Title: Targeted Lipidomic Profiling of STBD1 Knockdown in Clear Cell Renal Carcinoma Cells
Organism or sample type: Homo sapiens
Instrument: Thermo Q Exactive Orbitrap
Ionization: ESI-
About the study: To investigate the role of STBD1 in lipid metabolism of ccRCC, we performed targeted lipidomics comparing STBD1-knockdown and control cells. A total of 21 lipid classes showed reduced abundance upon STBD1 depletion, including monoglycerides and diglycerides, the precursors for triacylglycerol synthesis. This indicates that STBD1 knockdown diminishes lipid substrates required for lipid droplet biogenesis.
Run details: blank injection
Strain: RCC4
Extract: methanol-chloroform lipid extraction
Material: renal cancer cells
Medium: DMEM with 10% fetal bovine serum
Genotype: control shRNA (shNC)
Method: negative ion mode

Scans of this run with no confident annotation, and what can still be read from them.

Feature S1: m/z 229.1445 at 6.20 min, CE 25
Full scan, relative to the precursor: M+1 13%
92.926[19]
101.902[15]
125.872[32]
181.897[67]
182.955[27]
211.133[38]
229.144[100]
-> Ion formula probably C12H21O4-.

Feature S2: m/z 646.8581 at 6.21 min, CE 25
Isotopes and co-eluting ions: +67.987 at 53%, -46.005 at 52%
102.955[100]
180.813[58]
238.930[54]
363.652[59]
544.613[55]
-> Likely inorganic or metal-containing ion. Confidence 0.65.

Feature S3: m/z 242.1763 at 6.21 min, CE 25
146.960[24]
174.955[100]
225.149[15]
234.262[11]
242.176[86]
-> Ion formula probably C13H24NO3-. This spectrum alone may not be enough to confirm it. Some main peaks are unassigned, so the spectrum may be mixed.

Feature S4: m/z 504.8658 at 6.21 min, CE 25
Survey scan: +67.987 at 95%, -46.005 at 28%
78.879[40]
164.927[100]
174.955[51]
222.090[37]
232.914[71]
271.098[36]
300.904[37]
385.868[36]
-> Likely inorganic or metal-containing ion. Confidence 0.80.

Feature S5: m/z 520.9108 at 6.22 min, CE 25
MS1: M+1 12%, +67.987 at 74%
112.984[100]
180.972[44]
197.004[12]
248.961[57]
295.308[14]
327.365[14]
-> Likely inorganic or metal-containing ion. Confidence 0.80.

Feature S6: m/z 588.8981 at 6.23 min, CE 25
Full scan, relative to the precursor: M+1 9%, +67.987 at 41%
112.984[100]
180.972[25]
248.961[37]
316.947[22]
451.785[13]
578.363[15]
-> Likely inorganic or metal-containing ion. Confidence 0.80.

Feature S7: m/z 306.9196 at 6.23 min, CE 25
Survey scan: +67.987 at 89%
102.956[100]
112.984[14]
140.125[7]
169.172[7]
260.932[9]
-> Likely inorganic or metal-containing ion. Confidence 0.80.

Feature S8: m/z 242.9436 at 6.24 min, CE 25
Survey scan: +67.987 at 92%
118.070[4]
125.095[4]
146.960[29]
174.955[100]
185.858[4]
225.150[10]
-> Likely inorganic or metal-containing ion. Confidence 0.80.

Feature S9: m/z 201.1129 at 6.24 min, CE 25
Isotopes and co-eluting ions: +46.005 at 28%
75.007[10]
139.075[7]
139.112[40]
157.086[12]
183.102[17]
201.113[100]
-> Ion formula probably C10H17O4-. Confidence 0.69.
Peak assignments: 139.112 C9H15O- loss of CH2O3; 157.086 C8H13O3- loss of C2H4O; 183.102 C10H15O3- loss of H2O; 201.113 C10H17O4- (precursor)

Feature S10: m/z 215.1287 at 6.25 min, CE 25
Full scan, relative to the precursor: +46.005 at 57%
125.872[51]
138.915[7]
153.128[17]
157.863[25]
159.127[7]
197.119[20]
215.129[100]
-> C11H19O4-; most likely C11H20O4 as [M-H]-. No structure assigned.

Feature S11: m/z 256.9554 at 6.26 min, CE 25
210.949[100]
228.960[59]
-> Likely inorganic or metal-containing ion. This scan alone may not settle the call. Confidence 0.78. The spectrum may be mixed.

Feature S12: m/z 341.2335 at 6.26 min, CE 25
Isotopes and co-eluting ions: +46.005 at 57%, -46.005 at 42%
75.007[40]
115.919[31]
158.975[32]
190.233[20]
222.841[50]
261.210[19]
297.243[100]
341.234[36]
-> Ion formula probably C19H33O5-. Some main peaks are unassigned, so the spectrum may be mixed.

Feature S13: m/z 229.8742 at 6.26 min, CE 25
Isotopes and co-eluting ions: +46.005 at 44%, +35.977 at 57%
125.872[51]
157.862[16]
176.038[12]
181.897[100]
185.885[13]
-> Likely inorganic or metal-containing ion. Confidence 0.80.

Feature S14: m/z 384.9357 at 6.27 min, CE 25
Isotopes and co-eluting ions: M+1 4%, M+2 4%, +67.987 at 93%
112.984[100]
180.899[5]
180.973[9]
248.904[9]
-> Likely salt cluster ion: C6O6F9Na2-. Confidence 0.94.

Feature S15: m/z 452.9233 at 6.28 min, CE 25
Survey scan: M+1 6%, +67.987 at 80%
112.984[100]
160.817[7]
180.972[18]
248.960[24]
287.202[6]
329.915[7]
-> Likely inorganic or metal-containing ion. Confidence 0.80.

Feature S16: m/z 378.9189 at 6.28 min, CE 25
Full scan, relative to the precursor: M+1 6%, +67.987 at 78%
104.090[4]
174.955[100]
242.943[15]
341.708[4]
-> Likely inorganic or metal-containing ion. Confidence 0.65.

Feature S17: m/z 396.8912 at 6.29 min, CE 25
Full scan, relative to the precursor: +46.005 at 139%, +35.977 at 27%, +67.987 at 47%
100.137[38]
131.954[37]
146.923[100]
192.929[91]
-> Likely inorganic or metal-containing ion. Confidence 0.65.

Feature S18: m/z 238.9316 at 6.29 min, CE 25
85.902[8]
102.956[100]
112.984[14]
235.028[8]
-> Likely inorganic or metal-containing ion. Confidence 0.65. The spectrum may be mixed.

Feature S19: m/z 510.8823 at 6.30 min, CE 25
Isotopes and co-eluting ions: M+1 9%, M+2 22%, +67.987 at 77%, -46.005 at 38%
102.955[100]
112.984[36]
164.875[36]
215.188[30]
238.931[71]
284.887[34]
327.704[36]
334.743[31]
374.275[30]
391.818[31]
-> Likely inorganic or metal-containing ion. Confidence 0.65.
